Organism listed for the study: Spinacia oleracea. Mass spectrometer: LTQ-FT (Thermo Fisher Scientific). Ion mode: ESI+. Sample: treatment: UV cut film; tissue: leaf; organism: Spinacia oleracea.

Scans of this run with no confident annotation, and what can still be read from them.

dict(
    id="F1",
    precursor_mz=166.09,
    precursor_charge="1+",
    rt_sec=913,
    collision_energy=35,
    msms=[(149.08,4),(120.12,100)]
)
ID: Best ion formula, uncertain: C9H12NO2+. A better scan would help confirm this.

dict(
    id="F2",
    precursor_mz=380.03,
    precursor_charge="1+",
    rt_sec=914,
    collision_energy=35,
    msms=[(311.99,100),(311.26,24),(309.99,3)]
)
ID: Reads as inorganic or metal-containing ion. A better scan would help confirm this.

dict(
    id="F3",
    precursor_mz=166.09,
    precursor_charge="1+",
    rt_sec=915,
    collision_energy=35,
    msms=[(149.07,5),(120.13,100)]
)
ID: Best ion formula, uncertain: C9H12NO2+. A better scan would help confirm this.

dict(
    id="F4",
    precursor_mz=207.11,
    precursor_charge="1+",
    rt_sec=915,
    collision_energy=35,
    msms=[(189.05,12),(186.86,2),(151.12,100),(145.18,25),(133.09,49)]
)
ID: Best ion formula, uncertain: C11H15N2O2+. Another ion of the same compound would help confirm this. The spectrum may be mixed.

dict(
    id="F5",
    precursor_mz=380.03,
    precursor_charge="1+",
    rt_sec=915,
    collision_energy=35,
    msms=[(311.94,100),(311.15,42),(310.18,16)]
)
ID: Reads as inorganic or metal-containing ion. A better scan would help confirm this.

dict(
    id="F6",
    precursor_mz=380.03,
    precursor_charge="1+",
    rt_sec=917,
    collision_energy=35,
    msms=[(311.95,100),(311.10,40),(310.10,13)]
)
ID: Reads as inorganic or metal-containing ion. A better scan would help confirm this.

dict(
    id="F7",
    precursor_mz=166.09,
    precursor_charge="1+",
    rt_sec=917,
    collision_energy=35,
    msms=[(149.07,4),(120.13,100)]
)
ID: Best ion formula, uncertain: C9H12NO2+. A better scan would help confirm this. The spectrum may be mixed.

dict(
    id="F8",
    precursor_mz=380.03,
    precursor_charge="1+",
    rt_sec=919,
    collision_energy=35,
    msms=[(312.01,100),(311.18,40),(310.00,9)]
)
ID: Reads as inorganic or metal-containing ion. A better scan would help confirm this.

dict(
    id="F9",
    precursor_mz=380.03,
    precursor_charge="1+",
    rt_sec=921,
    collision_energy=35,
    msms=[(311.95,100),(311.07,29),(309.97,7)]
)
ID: Reads as inorganic or metal-containing ion.

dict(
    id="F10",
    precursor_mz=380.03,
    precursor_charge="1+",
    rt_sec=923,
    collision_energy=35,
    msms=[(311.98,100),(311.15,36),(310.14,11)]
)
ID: Reads as inorganic or metal-containing ion. A better scan would help confirm this.

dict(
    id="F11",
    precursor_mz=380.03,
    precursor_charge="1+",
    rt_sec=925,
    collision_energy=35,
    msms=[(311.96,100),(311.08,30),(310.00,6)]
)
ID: Reads as inorganic or metal-containing ion. A better scan would help confirm this.

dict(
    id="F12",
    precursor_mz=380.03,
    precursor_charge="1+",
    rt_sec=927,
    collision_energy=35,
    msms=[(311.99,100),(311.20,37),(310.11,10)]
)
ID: Reads as inorganic or metal-containing ion. A better scan would help confirm this.

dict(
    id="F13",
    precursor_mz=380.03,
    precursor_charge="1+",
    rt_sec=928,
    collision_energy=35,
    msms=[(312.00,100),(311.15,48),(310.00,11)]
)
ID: Reads as inorganic or metal-containing ion. A better scan would help confirm this.

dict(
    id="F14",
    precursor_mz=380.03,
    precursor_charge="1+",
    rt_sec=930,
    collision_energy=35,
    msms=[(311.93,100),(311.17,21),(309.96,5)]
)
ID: Reads as inorganic or metal-containing ion. A better scan would help confirm this.

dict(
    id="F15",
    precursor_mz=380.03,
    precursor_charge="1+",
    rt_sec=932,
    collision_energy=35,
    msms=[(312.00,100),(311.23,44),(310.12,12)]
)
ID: Reads as inorganic or metal-containing ion. A better scan would help confirm this.

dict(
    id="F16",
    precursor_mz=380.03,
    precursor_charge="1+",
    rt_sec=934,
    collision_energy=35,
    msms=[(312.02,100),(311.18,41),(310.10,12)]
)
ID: Reads as inorganic or metal-containing ion. A better scan would help confirm this.

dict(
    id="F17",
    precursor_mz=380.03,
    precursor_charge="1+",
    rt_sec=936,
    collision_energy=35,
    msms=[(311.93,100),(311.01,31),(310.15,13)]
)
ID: Reads as inorganic or metal-containing ion. A better scan would help confirm this.

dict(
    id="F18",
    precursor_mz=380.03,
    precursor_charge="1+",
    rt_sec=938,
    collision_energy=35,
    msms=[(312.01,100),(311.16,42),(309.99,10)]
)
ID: Reads as inorganic or metal-containing ion. A better scan would help confirm this.

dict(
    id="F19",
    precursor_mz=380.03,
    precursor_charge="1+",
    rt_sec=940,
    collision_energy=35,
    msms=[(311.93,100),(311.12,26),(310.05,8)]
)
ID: Reads as inorganic or metal-containing ion. A better scan would help confirm this.
